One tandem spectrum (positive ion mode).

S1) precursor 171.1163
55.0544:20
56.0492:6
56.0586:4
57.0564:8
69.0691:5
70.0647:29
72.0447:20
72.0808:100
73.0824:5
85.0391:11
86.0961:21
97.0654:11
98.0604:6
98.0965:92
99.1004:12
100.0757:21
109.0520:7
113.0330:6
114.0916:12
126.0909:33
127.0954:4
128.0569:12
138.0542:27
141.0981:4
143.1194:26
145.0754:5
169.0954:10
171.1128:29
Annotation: Likely formula C8H14N2O2 ([M+H]+, ion C8H15N2O2+). Likely class: Carboxylic acids and derivatives. Estimated probability 0.84. Observed at 1.3 min.
Peak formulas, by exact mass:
  171.1128 = precursor
  126.0909 = C7H12NO+ (loss of CH3NO)
  114.0916 = C6H12NO+ (loss of C2H3NO)
  100.0757 = C5H10NO+ (loss of C3H5NO)
  98.0965 = C6H12N+ (loss of C2H3NO2)
  98.0604 = C5H8NO+ (loss of C3H7NO)
  97.0654 = C6H9O+ (loss of C2H6N2O)
  86.0961 = C5H12N+ (loss of C3H3NO2)
  85.0391 = C3H5N2O+ (loss of C5H10O)
  72.0808 = C4H10N+ (loss of C4H5NO2)
  72.0447 = C3H6NO+ (loss of C5H9NO)
  70.0647 = C4H8N+
  69.0691 = C5H9+
  56.0492 = C3H6N+
  55.0544 = C4H7+
Structure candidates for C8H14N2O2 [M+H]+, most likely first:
  22% 2-methyl-5-propan-2-yl-2,5-dihydropyrazine-3,6-diol, CC1N=C(O)C(C(C)C)N=C1O
  78% something else

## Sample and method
MS platform: Xevo G2 Q-Tof
Run type: medium control
Dataset: Stachybotrys at
Accession: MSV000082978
